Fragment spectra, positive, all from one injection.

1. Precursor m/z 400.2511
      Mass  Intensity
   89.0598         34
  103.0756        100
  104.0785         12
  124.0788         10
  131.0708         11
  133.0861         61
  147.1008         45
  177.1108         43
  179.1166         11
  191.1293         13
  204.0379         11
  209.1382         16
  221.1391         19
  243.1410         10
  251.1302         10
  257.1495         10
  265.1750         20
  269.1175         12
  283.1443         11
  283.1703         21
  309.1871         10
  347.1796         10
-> Precursor loses C3H9NO2 to 309.1871. By mass alone: 89.0598 C4H9O2+. Retention time: 3.5 min.

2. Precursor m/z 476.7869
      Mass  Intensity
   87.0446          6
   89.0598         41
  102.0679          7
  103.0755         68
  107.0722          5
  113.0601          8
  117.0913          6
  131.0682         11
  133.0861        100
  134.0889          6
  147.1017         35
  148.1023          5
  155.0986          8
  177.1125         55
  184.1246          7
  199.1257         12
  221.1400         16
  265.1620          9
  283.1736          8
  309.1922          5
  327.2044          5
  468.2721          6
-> By mass alone: 89.0598 C4H9O2+, 87.0446 C4H7O2+. Retention time: 3.6 min.

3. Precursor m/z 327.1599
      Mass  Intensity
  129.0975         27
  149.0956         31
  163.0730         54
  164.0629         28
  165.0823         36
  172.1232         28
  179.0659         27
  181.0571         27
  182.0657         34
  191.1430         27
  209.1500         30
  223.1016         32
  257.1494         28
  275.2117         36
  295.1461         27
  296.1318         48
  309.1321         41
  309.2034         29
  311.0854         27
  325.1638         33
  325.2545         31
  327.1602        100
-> Best ion formula, uncertain: C20H23O4+. This scan alone may not settle the call. Some main peaks are unassigned, so the spectrum may be mixed. Retention time: 3.0 min.

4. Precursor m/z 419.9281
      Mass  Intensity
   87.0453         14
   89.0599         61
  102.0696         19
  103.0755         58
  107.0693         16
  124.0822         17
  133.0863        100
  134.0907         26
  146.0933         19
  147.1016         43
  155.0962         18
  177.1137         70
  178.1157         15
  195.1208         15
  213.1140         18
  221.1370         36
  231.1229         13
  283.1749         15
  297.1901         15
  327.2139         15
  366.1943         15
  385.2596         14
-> By mass alone: 107.0693 C4H11O3+, 89.0599 C4H9O2+, 87.0453 C4H7O2+. Retention time: 3.8 min.

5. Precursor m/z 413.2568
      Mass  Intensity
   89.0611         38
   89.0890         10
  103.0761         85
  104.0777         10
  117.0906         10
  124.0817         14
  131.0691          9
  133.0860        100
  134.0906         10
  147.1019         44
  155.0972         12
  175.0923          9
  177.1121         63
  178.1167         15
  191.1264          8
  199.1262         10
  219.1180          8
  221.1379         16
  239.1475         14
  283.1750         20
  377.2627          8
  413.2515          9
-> By mass alone: 89.0611 C4H9O2+. Retention time: 3.5 min.

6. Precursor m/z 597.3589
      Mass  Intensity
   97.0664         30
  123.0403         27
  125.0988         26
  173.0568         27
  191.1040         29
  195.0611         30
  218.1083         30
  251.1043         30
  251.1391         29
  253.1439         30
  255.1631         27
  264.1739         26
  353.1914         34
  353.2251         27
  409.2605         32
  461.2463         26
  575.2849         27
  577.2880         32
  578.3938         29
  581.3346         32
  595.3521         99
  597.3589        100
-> By mass alone: 97.0664 C6H9O+. Retention time: 4.9 min.

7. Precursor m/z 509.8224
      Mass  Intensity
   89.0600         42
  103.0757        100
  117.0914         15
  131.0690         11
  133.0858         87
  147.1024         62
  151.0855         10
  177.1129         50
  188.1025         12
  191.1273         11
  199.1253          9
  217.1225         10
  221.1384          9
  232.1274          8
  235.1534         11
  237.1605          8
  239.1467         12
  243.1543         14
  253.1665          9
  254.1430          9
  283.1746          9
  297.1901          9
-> By mass alone: 89.0600 C4H9O2+. Retention time: 3.7 min.

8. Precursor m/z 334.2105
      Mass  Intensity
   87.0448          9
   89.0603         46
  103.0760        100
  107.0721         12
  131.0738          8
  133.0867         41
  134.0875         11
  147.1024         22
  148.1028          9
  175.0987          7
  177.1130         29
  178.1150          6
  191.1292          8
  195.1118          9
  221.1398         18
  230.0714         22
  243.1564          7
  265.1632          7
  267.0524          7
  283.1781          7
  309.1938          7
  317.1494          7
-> By mass alone: 89.0603 C4H9O2+, 87.0448 C4H7O2+. Retention time: 3.3 min.

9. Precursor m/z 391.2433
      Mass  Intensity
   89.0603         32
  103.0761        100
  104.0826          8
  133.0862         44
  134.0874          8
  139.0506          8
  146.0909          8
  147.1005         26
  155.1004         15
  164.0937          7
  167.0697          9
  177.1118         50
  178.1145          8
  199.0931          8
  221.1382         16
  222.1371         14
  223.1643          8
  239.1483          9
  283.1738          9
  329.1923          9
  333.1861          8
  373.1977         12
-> By mass alone: 146.0909 C5H12N3O2+, 104.0826 C3H10N3O+, 89.0603 C4H9O2+. Retention time: 3.4 min.

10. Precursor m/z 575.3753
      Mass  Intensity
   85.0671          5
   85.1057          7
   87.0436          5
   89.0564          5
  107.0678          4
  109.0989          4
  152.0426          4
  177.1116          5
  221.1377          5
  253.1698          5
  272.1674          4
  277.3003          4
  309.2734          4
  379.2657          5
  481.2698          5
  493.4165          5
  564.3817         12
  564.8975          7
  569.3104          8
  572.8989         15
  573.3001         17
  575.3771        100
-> By mass alone: 87.0436 C4H7O2+. Retention time: 7.8 min.

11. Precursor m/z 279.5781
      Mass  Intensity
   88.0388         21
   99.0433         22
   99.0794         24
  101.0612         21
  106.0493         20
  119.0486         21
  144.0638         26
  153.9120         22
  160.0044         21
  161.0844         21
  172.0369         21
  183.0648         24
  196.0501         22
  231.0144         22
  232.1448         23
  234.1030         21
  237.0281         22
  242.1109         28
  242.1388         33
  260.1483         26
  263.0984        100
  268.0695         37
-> No annotation. Retention time: 2.2 min.

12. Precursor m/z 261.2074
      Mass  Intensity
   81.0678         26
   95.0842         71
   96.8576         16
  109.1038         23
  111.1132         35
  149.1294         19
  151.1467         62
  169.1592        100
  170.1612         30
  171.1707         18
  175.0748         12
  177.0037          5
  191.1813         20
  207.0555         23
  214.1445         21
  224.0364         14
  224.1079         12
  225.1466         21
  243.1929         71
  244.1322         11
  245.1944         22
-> Best ion formula, uncertain: C14H29O4+. This scan alone may not settle the call. Retention time: 5.3 min.

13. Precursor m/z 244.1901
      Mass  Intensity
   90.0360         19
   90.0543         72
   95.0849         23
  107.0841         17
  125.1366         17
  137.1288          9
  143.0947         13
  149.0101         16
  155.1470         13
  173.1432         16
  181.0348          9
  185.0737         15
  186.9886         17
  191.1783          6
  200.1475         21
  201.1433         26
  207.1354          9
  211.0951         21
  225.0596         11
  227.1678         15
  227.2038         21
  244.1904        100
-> [M+H]+ of C13H25NO3; best candidate, uncertain: Ala-C10:0, CCCCCCCCCC(=O)NC(C)C(=O)O. Retention time: 5.0 min.

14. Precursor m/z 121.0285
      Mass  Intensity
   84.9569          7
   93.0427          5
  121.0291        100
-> Best ion formula, uncertain: C7H5O2+. This ion alone may not settle the call. Retention time: 3.0 min.

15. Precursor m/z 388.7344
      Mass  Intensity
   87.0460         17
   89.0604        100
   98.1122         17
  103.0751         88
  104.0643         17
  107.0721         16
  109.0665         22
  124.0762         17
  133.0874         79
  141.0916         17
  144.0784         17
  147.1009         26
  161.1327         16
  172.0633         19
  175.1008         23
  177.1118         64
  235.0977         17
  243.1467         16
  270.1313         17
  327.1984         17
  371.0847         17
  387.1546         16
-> By mass alone: 109.0665 C7H9O+, 89.0604 C4H9O2+, 87.0460 C4H7O2+. Retention time: 3.4 min.

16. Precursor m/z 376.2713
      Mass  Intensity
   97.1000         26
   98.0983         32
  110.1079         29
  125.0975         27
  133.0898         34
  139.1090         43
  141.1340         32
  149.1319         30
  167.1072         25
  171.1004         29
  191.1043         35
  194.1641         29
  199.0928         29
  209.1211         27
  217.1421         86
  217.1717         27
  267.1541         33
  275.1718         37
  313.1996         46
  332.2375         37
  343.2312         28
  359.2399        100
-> By mass alone: 98.0983 C6H12N+, 97.1000 C7H13+. Retention time: 5.7 min.

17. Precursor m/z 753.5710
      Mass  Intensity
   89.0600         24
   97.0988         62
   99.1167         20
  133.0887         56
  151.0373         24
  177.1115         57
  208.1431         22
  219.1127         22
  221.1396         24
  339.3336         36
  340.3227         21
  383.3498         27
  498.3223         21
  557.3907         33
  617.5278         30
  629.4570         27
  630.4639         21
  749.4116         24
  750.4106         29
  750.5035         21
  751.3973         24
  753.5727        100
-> By mass alone: 99.1167 C7H15+, 89.0600 C4H9O2+. Retention time: 8.0 min.

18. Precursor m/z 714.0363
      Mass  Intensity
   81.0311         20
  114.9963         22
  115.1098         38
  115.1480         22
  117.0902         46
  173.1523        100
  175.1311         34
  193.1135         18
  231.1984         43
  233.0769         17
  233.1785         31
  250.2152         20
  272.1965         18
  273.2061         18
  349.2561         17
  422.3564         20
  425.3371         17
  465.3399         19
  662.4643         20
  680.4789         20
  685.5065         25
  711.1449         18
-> By mass alone: 115.1480 C8H19+. Retention time: 9.4 min.

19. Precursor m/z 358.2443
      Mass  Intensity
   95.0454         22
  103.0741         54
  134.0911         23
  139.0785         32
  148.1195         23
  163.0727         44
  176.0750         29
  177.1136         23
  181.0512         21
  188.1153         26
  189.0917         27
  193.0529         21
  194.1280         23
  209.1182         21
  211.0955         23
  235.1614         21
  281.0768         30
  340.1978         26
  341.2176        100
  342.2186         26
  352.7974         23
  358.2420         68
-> Precursor loses NH3 to 341.2176. Retention time: 2.6 min.

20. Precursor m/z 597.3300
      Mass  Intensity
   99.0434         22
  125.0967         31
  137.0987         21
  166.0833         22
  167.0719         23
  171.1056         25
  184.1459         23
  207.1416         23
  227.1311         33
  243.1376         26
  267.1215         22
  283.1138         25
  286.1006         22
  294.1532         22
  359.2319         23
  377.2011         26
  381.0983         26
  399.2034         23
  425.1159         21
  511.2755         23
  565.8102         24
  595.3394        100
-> Best ion formula, uncertain: C29H50NaO11+. This ion alone may not settle the call. Estimated probability 0.81. Retention time: 5.2 min.
Peak formulas, by exact mass: 125.0967: C8H13O+; 167.0719: C9H11O3+

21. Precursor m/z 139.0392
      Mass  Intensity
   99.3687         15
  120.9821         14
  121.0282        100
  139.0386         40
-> [M+H]+ of C7H6O3; best candidate, uncertain: Salicylic acid, O=C(O)c1ccccc1O. Estimated probability 0.51. Retention time: 3.0 min.
Peak formulas, by exact mass: 121.0282: C7H5O2+ loss of H2O; 139.0386: precursor
Chance of each structure for C7H6O3 [M+H]+: Salicylic acid, O=C(O)c1ccccc1O: 0.51; 4-Hydroxybenzoic acid, O=C(O)c1ccc(O)cc1: 0.09; none of these: 0.40

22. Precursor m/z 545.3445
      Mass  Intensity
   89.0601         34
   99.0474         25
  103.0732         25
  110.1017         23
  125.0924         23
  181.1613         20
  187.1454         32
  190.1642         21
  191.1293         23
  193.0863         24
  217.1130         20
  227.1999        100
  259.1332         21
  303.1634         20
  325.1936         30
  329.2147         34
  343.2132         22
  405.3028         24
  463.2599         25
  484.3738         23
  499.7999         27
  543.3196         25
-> By mass alone: 89.0601 C4H9O2+. Retention time: 6.5 min.

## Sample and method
Species: Homo sapiens
MS platform: maXis
Preparation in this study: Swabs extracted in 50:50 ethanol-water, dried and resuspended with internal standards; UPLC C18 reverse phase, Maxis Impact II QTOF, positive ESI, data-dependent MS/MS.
Material: skin swab, chest
Clinical group: healthy
Method: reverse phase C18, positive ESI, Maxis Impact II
Time: Week 8
Dataset: Lululemon clothes study
